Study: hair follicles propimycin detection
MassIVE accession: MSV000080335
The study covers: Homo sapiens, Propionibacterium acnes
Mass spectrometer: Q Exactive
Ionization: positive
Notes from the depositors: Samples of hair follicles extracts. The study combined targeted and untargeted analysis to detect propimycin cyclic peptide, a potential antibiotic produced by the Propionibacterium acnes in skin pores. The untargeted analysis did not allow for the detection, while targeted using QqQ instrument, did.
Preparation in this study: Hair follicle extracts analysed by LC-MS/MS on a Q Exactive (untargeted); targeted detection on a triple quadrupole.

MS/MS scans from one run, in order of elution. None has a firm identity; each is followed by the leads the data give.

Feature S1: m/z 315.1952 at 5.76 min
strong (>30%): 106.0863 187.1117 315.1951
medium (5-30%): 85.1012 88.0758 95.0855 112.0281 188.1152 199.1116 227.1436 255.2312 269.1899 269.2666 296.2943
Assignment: [M+H]+ of C20H26O3; best candidate, uncertain: CC(C)c1ccc2c(c1)C(=O)CC1C(C)(C(=O)O)CCCC21C.
Candidates for C20H26O3 [M+H]+, with the chance of each: CC(C)c1ccc2c(c1)C(=O)CC1C(C)(C(=O)O)CCCC21C, p=51%; CCc1c(C)ccc2c1C(=O)CC1C(C)(C(=O)O)CCCC21C, p=3%; something else, p=46%
Peak formulas, by exact mass: 315.1951 = precursor; 269.1899 = C19H25O+ (CH2O2 lost); 227.1436 = C16H19O+ (C4H8O2 lost); 199.1116 = C14H15O+; 187.1117 = C13H15O+; 95.0855 = C7H11+; 85.1012 = C6H13+

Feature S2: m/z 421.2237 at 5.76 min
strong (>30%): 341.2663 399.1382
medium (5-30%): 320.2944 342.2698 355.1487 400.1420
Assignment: [M+Na]+ of C18H38O7S; a weak lead is 2-[2-(2-dodecoxyethoxy)ethoxy]ethyl hydrogen sulfate, CCCCCCCCCCCCOCCOCCOCCOS(=O)(=O)O or something close to it. Another ion of the same compound would help confirm this.
Peak formulas, by exact mass: 341.2663 = C18H38NaO4+ (SO3 lost)

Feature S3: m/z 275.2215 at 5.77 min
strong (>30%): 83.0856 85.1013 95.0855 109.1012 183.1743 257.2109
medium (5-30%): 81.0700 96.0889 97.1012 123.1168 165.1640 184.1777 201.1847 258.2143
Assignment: Probably MG 12:0, C15H30O4, as [M+H]+.
Peak formulas, by exact mass: 257.2109 = C15H29O3+ (H2O lost); 201.1847 = C12H25O2+ (C3H6O2 lost); 183.1743 = C12H23O+ (C3H8O3 lost); 165.1640 = C12H21+; 109.1012 = C8H13+; 97.1012 = C7H13+; 95.0855 = C7H11+; 85.1013 = C6H13+; 83.0856 = C6H11+; 81.0700 = C6H9+

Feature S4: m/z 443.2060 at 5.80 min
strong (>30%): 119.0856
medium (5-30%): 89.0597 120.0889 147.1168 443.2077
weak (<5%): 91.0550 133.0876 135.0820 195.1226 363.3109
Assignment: Best ion formula, uncertain: C25H31O7+.
Peak formulas, by exact mass: 443.2077 = precursor; 147.1168 = C11H15+; 119.0856 = C9H11+

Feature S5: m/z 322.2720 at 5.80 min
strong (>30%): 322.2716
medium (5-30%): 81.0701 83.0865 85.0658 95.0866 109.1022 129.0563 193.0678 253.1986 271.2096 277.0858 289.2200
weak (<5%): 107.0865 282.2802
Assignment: Ion formula C18H37NNaO2+; adduct and structure open. Another ion of the same compound would help confirm this.

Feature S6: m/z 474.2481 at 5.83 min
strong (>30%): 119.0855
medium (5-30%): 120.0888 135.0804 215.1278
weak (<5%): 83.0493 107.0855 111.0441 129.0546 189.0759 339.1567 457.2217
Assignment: C26H36NO7+; most likely C26H32O7 as [M+NH4]+. No structure assigned.
Candidates for C26H32O7 [M+NH4]+, with the chance of each: CC(=O)OCC(O)C1OC(c2ccc(C)c(C)c2)OC2COC(c3ccc(C)c(C)c3)OC21 (in silico), p=14%; something else, p=86%
Peak formulas, by exact mass: 215.1278 = C11H19O4+; 135.0804 = C9H11O+; 119.0855 = C9H11+

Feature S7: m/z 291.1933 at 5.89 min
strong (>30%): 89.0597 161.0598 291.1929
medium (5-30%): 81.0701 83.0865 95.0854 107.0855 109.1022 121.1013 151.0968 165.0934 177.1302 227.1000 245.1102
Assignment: Ion formula C16H28NaO3+; adduct and structure open. Another ion of the same compound would help confirm this.

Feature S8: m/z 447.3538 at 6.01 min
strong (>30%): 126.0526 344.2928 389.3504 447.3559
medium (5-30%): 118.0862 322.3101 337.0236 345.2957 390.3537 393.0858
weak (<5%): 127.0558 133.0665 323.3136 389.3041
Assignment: [M+Na]+ of C25H48N2O3; a weak lead is CCCCCCCCC=CCCCCCCCC(=O)NCCC[N+](C)(C)CC(=O)[O-] or something close to it.
Candidates for C25H48N2O3 [M+Na]+, with the chance of each: CCCCCCCCC=CCCCCCCCC(=O)NCCC[N+](C)(C)CC(=O)[O-], p=52%; something else, p=48%
Peak formulas, by exact mass: 447.3559 = precursor; 389.3041 = C23H42NaO3+ (C2H6N2 lost); 126.0526 = C4H9NNaO2+; 118.0862 = C5H12NO2+
